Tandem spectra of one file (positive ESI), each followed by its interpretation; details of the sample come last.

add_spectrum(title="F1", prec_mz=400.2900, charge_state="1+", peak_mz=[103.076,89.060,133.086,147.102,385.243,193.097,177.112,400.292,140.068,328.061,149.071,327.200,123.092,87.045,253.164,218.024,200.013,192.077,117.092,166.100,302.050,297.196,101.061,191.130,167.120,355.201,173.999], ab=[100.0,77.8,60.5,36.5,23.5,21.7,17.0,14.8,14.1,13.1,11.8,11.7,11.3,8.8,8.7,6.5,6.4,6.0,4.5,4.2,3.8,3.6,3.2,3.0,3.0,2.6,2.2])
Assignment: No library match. No formula scored well. Small ions: 123.092 C7H11N2+, 89.060 C4H9O2+, 87.045 C4H7O2+. Retention 2.7 min.

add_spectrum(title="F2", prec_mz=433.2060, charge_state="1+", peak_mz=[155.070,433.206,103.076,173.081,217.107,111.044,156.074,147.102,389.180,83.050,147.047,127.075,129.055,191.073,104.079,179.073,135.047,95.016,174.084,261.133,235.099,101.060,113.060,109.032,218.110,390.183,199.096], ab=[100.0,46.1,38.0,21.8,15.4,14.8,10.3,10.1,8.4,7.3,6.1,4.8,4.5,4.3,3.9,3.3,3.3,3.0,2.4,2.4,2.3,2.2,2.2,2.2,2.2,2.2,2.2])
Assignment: Fragments: 173.081 C8H13O4+, 103.076 C5H11O2+. Likely formula C20H32O10 ([M+H]+, ion C20H33O10+). Retention 2.7 min.
Candidates for C20H32O10 [M+H]+, with the chance of each: 1,4,7,14,17,20-hexaoxacyclohexacosane-8,13,21,26-tetrone, O=C1CCCCC(=O)OCCOCCOC(=O)CCCCC(=O)OCCOCCO1: 48% | none of these: 52%

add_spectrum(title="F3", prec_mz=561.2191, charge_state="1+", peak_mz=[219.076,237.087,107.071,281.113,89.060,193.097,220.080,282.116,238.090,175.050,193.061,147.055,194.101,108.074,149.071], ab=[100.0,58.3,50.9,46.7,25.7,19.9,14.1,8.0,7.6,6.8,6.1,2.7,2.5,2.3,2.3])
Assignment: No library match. No formula scored well. Small ions: 107.071 C4H11O3+, 89.060 C4H9O2+. Retention 2.8 min.

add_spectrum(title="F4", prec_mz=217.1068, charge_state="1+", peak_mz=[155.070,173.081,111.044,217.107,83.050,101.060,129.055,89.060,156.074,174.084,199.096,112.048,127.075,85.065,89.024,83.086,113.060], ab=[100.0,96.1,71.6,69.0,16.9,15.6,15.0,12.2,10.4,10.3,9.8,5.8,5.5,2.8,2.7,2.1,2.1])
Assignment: Best ion formula, uncertain: C11H13N4O+. Possibly formed in the source. Retention 2.8 min.

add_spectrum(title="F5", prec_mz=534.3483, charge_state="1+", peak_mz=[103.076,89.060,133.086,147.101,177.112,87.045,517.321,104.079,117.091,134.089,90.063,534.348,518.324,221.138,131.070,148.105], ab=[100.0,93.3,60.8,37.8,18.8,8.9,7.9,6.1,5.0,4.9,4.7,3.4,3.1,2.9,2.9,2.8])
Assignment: Fragment formulas: 517.321 C23H49O12+, 177.112 C8H17O4+, 147.101 C7H15O3+, 103.076 C5H11O2+, 89.060 C4H9O2+, 87.045 C4H7O2+. Likely COCCOCCOCCOCCOCCOCCOCCOCCOCCOCCOCCO (C23H48O12, [M+NH4]+). Class: Organooxygen compounds. Retention 2.7 min.
Candidates for C23H48O12 [M+NH4]+, with the chance of each: COCCOCCOCCOCCOCCOCCOCCOCCOCCOCCOCCO: 77% | none of these: 23%

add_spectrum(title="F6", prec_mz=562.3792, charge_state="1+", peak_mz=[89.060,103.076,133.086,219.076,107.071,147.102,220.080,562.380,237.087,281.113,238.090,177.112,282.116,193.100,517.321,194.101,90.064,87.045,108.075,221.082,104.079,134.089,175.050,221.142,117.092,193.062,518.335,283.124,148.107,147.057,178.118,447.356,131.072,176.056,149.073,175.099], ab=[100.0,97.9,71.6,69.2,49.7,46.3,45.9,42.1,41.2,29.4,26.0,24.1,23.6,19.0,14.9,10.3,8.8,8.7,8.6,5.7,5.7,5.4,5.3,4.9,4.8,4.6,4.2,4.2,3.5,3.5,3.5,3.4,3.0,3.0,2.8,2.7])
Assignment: Fragments: 193.100 C15H13+, 177.112 C8H17O4+, 147.102 C7H15O3+, 107.071 C4H11O3+, 103.076 C5H11O2+, 89.060 C4H9O2+. Best ion formula, uncertain: C25H56NO12+. Retention 2.7 min.

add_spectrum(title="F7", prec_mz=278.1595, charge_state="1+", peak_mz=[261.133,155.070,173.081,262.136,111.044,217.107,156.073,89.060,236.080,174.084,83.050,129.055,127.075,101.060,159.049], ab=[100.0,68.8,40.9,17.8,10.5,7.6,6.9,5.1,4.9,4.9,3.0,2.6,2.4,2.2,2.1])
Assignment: Fragment formulas: 261.133 C12H21O6+, 173.081 C8H13O4+. Tentatively 1,4,7,10-tetraoxacyclohexadecane-11,16-dione, O=C1CCCCC(=O)OCCOCCOCCO1 (C12H20O6, [M+NH4]+). Retention 2.7 min.
Candidates for C12H20O6 [M+NH4]+, with the chance of each: 1,4,7,10-tetraoxacyclohexadecane-11,16-dione, O=C1CCCCC(=O)OCCOCCOCCO1: 61% | none of these: 39%

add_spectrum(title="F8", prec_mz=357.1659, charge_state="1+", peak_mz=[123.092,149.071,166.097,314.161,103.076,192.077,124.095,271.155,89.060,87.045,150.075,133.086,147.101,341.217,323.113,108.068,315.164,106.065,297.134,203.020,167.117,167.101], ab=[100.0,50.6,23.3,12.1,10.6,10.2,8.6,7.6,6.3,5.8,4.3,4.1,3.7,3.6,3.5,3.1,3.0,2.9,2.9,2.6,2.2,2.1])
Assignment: Main product ions: 314.161 C16H20N5O2+, 192.077 C9H10N3O2+, 166.097 C8H12N3O+, 149.071 C8H9N2O+, 123.092 C7H11N2+, 103.076 C5H11O2+. Best ion formula, uncertain: C17H21N6O3+. Retention 2.7 min.

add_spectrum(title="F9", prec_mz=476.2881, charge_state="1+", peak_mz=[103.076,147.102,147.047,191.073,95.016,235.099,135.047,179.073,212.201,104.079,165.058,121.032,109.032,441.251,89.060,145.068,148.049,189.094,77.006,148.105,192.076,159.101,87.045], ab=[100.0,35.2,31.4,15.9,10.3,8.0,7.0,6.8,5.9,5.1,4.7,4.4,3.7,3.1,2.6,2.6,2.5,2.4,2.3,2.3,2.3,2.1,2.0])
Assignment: Main product ions: 235.099 C10H19O4S+, 191.073 C8H15O3S+, 147.102 C7H15O3+, 147.047 C6H11O2S+, 103.076 C5H11O2+, 95.016 C2H7O2S+. Best ion formula, uncertain: C20H46NO9S+. Retention 2.8 min.

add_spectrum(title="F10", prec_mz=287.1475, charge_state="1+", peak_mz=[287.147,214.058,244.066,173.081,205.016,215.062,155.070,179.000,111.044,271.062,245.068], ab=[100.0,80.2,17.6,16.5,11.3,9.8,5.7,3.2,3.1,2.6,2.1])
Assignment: Best ion formula, uncertain: C13H20N4NaO2+. This ion alone may not settle the call. Retention 2.7 min.

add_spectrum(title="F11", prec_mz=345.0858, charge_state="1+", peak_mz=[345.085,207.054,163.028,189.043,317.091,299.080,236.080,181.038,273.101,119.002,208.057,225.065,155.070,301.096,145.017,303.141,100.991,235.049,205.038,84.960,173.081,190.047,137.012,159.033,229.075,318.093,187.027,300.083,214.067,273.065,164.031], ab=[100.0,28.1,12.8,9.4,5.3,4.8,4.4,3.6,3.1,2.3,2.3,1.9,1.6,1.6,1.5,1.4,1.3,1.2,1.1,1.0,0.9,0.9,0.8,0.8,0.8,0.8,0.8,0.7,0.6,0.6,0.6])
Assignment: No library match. Candidate ion formulas, none certain: C12H17N4O6S+, score 0.23. Mass differences fit CO to 317.091, CH2O2 to 299.080. Retention 2.7 min.

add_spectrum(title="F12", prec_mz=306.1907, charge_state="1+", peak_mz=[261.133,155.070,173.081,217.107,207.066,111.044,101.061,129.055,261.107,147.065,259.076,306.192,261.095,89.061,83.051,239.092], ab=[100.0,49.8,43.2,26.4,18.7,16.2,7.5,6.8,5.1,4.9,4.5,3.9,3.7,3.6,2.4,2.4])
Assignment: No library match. Candidate ion formulas, none certain: C14H28NO6+, score 0.81. If C14H28NO6+: main product ions: 261.133 C12H21O6+, 217.107 C10H17O5+, 173.081 C8H13O4+, 111.044 C6H7O2+. Mass differences fit C2H7N to 261.133. Retention 2.7 min.

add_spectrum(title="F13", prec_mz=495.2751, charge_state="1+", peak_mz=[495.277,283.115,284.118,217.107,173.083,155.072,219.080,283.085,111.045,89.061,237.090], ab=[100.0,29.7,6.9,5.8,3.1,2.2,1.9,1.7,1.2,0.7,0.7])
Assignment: The ion is C21H44NaO11+. This ion alone may not settle the call. Retention 2.7 min.

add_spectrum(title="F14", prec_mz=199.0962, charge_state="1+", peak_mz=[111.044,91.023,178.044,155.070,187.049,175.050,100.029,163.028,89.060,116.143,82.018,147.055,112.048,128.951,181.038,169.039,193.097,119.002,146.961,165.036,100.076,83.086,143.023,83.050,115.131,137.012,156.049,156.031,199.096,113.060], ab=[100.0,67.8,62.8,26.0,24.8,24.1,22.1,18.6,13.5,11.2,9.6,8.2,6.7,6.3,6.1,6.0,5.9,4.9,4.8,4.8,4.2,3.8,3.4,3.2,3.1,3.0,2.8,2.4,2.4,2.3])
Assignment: Best ion formula, uncertain: C10H15O4+. Much of the strong signal is not assigned to this ion. Retention 2.8 min.

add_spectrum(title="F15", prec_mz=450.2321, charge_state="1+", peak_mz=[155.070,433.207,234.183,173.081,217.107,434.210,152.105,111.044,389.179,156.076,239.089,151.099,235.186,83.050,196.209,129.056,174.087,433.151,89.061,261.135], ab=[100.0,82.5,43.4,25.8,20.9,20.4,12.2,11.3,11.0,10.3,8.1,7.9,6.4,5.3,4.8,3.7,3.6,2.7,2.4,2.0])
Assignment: Peaks explained: 433.207 C20H33O10+, 389.179 C18H29O9+, 217.107 C10H17O5+, 173.081 C8H13O4+, 111.044 C6H7O2+, 83.050 C5H7O+. Likely 1,4,7,14,17,20-hexaoxacyclohexacosane-8,13,21,26-tetrone, O=C1CCCCC(=O)OCCOCCOC(=O)CCCCC(=O)OCCOCCO1 (C20H32O10, [M+NH4]+). Class: Carboxylic acids and derivatives. Retention 2.8 min.
Candidates for C20H32O10 [M+NH4]+, with the chance of each: 1,4,7,14,17,20-hexaoxacyclohexacosane-8,13,21,26-tetrone, O=C1CCCCC(=O)OCCOCCOC(=O)CCCCC(=O)OCCOCCO1: 72% | none of these: 28%

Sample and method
Sample origin: Homo sapiens
Acquired on: Q Exactive
Study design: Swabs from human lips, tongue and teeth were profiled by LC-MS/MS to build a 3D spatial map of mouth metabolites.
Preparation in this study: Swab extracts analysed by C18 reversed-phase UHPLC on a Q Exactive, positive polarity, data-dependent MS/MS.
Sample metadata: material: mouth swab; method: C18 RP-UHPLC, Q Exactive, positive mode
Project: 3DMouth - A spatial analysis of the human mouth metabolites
